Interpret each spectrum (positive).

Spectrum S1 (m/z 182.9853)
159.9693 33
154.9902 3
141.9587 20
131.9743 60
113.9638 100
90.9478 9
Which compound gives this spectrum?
Reads as inorganic or metal-containing ion. tR 32 s.

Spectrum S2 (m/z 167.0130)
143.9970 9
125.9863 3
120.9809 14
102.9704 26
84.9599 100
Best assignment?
Reads as inorganic or metal-containing ion. tR 32 s.

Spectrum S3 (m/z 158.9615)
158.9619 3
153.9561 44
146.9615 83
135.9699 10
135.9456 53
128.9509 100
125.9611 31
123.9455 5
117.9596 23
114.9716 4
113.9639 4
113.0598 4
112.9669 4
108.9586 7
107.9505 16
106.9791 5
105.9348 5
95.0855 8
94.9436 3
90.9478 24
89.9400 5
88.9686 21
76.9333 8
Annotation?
Reads as inorganic or metal-containing ion. tR 32 s.

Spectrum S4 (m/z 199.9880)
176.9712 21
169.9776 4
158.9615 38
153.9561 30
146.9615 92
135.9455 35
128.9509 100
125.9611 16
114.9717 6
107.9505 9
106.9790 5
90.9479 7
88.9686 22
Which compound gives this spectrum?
Reads as inorganic or metal-containing ion. tR 32 s.

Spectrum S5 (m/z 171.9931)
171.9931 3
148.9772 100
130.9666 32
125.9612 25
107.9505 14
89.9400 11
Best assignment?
Reads as inorganic or metal-containing ion. tR 33 s.

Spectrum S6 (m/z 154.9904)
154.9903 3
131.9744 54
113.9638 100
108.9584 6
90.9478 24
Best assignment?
Reads as iron adduct ion (FeC4H7N2O+). tR 33 s.

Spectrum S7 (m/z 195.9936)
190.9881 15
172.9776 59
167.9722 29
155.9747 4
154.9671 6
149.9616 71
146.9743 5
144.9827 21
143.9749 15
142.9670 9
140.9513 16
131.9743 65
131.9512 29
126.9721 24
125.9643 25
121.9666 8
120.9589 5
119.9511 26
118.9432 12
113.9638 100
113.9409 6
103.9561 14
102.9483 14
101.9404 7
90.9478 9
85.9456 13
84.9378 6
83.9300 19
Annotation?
Reads as inorganic or metal-containing ion. tR 34 s.

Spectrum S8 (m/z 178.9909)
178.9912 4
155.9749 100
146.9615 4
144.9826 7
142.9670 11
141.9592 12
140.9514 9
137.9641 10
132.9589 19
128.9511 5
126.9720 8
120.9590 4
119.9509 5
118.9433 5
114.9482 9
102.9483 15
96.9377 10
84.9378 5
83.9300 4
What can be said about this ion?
Reads as inorganic or metal-containing ion. tR 34 s.

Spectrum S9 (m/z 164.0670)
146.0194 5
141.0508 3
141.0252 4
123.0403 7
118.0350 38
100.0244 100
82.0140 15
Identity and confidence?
Reads as magnesium adduct ion (MgC6H10N3O+). tR 35 s.

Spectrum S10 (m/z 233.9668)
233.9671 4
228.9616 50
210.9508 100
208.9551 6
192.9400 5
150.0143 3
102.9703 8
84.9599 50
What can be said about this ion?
Reads as inorganic or metal-containing ion. tR 35 s.

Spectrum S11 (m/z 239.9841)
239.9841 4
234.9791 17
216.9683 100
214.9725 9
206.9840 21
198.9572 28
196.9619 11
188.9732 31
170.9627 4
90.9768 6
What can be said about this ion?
Reads as inorganic or metal-containing ion. tR 36 s.

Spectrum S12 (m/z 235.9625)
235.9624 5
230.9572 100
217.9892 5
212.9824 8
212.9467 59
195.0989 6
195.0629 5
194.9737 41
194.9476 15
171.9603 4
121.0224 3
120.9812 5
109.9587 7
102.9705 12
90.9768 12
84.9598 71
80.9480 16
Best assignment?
Reads as inorganic or metal-containing ion. tR 37 s.

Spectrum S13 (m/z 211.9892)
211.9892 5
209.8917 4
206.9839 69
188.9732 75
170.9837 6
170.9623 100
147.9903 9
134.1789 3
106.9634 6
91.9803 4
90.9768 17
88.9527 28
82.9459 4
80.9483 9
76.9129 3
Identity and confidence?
Reads as inorganic or metal-containing ion. tR 37 s.

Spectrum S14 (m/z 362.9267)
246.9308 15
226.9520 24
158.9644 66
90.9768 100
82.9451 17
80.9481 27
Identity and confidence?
Reads as inorganic or metal-containing ion. tR 38 s.

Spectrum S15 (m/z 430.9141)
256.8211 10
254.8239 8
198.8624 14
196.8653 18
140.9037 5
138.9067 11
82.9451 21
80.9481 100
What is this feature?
Reads as inorganic or metal-containing ion. tR 38 s.

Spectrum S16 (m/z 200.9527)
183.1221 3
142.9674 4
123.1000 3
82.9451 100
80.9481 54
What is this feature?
Reads as inorganic or metal-containing ion. This scan alone may not settle the call. tR 39 s.

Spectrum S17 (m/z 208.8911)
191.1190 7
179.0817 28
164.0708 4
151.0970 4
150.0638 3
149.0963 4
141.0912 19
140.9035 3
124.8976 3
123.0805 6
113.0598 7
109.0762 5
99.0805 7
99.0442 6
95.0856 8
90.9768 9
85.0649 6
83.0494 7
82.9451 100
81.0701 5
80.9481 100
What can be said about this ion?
Reads as inorganic or metal-containing ion. tR 40 s.

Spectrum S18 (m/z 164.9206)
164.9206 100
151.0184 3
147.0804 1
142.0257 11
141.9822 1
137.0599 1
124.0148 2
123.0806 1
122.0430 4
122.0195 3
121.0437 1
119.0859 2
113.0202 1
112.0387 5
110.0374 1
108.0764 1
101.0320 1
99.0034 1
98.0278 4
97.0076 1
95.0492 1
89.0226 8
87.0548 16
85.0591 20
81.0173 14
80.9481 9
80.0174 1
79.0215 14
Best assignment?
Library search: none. Formula: undetermined. tR 46 s.

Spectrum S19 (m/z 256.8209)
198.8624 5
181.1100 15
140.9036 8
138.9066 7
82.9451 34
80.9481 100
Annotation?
Reads as inorganic or metal-containing ion. tR 47 s.

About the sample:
Source given for the study: environmental samples
Mass spectrometer: Q Exactive
Material: aerosol filter extract
Dataset: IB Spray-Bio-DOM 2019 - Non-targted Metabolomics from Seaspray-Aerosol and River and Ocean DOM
